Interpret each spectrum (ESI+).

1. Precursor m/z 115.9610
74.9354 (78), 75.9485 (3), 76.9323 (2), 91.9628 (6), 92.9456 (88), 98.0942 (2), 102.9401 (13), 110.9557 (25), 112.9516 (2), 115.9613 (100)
Reads as inorganic or metal-containing ion. Confidence 0.80. RT = 10.0 min

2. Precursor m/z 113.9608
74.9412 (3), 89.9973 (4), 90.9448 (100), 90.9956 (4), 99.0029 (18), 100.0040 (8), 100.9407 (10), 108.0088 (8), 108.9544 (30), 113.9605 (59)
Reads as inorganic or metal-containing ion. Confidence 0.80. RT = 10.1 min

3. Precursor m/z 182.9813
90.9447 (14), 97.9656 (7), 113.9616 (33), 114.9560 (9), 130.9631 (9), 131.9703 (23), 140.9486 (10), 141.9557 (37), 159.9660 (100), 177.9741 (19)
Reads as inorganic or metal-containing ion. Confidence 0.80. RT = 10.1 min

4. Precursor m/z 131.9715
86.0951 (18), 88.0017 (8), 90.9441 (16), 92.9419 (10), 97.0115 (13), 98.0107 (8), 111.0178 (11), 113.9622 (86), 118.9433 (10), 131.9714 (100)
Reads as inorganic or metal-containing ion. A better scan would help confirm this. Confidence 0.67. RT = 10.1 min

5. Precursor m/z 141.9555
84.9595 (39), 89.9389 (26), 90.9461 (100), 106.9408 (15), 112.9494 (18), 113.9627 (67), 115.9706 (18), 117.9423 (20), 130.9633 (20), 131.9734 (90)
Reads as inorganic or metal-containing ion. Confidence 0.80. RT = 10.1 min

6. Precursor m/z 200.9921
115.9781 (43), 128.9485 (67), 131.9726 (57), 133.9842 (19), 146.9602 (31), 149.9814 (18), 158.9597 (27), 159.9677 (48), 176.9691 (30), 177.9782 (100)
Reads as inorganic or metal-containing ion. Confidence 0.80. RT = 10.2 min

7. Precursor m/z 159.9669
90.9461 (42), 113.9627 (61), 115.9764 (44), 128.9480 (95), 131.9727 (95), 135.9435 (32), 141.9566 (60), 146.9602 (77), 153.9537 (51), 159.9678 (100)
Reads as inorganic or metal-containing ion. Confidence 0.80. RT = 10.2 min

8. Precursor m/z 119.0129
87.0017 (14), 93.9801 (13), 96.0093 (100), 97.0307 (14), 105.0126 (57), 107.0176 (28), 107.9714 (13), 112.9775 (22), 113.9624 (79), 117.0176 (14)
Reads as inorganic or metal-containing ion. A better scan would help confirm this. Confidence 0.57. RT = 10.3 min

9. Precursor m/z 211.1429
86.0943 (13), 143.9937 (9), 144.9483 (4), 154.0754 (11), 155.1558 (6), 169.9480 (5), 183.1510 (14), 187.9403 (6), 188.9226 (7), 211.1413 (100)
The ion is C11H19N2O2+. A better scan would help confirm this. RT = 10.3 min

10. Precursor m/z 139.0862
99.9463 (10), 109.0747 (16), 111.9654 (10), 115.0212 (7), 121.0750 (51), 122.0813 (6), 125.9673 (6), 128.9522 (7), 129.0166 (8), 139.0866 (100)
Best ion formula, uncertain: C7H11N2O+. RT = 10.4 min

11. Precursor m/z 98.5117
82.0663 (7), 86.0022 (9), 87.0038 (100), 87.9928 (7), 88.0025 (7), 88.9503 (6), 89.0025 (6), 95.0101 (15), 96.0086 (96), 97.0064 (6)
No confident formula. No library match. RT = 10.6 min

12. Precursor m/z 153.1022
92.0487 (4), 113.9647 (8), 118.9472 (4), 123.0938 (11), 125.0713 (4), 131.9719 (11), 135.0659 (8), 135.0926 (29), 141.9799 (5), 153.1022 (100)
Best ion formula, uncertain: C8H13N2O+. RT = 10.6 min

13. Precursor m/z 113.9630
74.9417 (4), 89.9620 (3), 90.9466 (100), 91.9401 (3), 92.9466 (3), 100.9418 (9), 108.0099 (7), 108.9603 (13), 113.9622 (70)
Reads as inorganic or metal-containing ion. Confidence 0.80. RT = 10.6 min

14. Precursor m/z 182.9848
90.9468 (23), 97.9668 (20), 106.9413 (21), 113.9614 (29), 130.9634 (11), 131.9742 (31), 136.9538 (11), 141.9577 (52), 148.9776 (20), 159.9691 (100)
Reads as inorganic or metal-containing ion. A better scan would help confirm this. Confidence 0.78. RT = 10.8 min

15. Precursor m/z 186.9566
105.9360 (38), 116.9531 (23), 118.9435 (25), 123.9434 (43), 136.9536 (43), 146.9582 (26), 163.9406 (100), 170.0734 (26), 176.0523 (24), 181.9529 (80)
Best ion formula, uncertain: C4H5Cl2O4+. A better scan would help confirm this. Much of the strong signal is not assigned to this ion. RT = 10.8 min

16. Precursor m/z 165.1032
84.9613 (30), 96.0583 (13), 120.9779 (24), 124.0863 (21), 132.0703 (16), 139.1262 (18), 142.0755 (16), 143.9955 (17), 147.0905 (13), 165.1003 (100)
Best ion formula, uncertain: C9H13N2O+. A better scan would help confirm this. Much of the strong signal is not assigned to this ion. RT = 11.0 min

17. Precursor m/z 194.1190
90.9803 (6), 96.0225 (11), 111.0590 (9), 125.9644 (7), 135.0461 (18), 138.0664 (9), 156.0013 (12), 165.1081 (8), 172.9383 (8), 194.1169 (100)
Best ion formula, uncertain: C11H16NO2+. A better scan would help confirm this. RT = 11.0 min

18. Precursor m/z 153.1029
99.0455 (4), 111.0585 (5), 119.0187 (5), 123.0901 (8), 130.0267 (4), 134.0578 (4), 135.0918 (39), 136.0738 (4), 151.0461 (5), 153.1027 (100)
Best ion formula, uncertain: C8H13N2O+. Confidence 0.63. RT = 11.1 min.
Annotated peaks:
- 153.1027 = C8H13N2O+ precursor
- 136.0738 = C8H10NO+ (NH3 lost)
- 135.0918 = C8H11N2+ (H2O lost)
- 123.0901 = C7H11N2+ (CH2O lost)

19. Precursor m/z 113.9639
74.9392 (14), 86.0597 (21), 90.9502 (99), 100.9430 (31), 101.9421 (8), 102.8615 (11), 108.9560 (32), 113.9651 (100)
Reads as iron adduct ion (FeC2H4NO+). Confidence 0.96. RT = 11.2 min

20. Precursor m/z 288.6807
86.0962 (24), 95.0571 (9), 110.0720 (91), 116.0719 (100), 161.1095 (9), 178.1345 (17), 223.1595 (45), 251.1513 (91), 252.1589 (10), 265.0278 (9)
Low-mass fragments fit 86.0962 C5H12N+. No confident formula. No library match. RT = 11.2 min

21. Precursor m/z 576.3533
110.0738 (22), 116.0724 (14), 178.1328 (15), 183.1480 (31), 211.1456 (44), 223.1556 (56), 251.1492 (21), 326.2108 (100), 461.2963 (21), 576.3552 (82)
Likely formula C28H45N7O6 ([M+H]+, ion C28H46N7O6+). A better scan would help confirm this. Confidence 0.93. RT = 11.2 min.
Ranked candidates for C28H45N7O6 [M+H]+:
- CC(C)CC(NC(=O)C1CCCN1C(=O)C(CC(C)C)NC(=O)C(N)Cc1cnc[nH]1)C(=O)N1CCCC1C(=O)O: 0.12
- CCC(C)C(NC(=O)C1CCCN1C(=O)C(NC(=O)C(N)Cc1cnc[nH]1)C(C)CC)C(=O)N1CCCC1C(=O)O (in silico): 0.03
- CCC(C)C(NC(=O)C(N)Cc1cnc[nH]1)C(=O)N1CCCC1C(=O)NC(CC(C)C)C(=O)N1CCCC1C(=O)O (in silico): 0.03
- not listed: 0.82
Annotated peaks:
- 576.3552 = C28H46N7O6+ precursor
- 183.1480 = C10H19N2O+
- 178.1328 = C10H16N3+

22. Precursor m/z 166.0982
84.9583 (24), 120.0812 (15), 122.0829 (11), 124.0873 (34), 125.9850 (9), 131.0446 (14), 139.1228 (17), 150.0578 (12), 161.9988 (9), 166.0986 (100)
The ion is C8H12N3O+. A better scan would help confirm this. RT = 11.3 min

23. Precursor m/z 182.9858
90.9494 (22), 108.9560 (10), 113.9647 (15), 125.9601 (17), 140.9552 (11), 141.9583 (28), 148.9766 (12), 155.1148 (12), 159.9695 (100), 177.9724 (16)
Reads as inorganic or metal-containing ion. A better scan would help confirm this. Confidence 0.78. RT = 11.3 min

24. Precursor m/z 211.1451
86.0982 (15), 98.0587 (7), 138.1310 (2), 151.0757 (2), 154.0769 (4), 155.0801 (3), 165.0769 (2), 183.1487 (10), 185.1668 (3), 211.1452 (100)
Best ion formula, uncertain: C11H19N2O2+. RT = 11.4 min

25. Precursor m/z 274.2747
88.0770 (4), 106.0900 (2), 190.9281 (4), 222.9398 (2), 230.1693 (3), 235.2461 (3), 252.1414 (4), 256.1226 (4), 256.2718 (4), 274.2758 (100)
Best ion formula, uncertain: C16H36NO2+. RT = 11.5 min

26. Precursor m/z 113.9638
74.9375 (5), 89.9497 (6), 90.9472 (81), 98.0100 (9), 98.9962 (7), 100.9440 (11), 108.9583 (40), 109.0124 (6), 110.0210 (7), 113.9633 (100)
Reads as inorganic or metal-containing ion. Confidence 0.80. RT = 11.6 min

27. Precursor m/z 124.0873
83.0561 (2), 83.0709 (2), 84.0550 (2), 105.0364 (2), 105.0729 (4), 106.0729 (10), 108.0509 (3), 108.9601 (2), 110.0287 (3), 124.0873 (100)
The ion is C6H10N3+. A better scan would help confirm this. RT = 11.6 min

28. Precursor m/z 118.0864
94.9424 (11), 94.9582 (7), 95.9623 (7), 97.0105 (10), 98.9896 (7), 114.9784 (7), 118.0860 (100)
Best ion formula, uncertain: C5H12NO2+. RT = 11.7 min

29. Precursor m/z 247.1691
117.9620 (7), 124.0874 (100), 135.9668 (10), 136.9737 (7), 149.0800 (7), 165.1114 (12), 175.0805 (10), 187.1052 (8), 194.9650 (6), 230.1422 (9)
The ion is C12H19N6+. A better scan would help confirm this. Confidence 0.94. RT = 11.9 min.
Annotated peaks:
- 165.1114 = C8H13N4+ (C4H6N2 lost)
- 124.0874 = C6H10N3+ (C6H9N3 lost)

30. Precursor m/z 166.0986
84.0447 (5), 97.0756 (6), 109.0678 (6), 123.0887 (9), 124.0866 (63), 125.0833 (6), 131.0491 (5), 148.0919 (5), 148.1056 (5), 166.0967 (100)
Likely formula C8H11N3O ([M+H]+, ion C8H12N3O+). A better scan would help confirm this. Confidence 0.84. RT = 11.9 min.
Ranked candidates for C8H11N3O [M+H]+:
- N-(2,5-dimethylpyrimidin-4-yl)acetamide, CC(=O)Nc1nc(C)ncc1C (in silico): 0.08
- CC(=O)Nc1cnc(C)nc1C (in silico): 0.04
- CC(=O)Nc1nc(C)cnc1C (in silico): 0.03
- not listed: 0.85
Annotated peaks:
- 166.0967 = C8H12N3O+ precursor
- 124.0866 = C6H10N3+ (C2H2O lost)
- 97.0756 = C5H9N2+ (C3H3NO lost)
- 84.0447 = C4H6NO+ (C4H6N2 lost)

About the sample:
Organism listed for the study: Escherichia coli
Acquired on: maXis 4G
Study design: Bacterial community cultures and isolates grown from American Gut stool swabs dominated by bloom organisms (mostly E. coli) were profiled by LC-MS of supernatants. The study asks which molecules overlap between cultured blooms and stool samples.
Medium: tryptic soy broth
Material: culture supernatant
Extract: solid-phase extraction, methanol eluate
Data set: AMG Bloom Attack
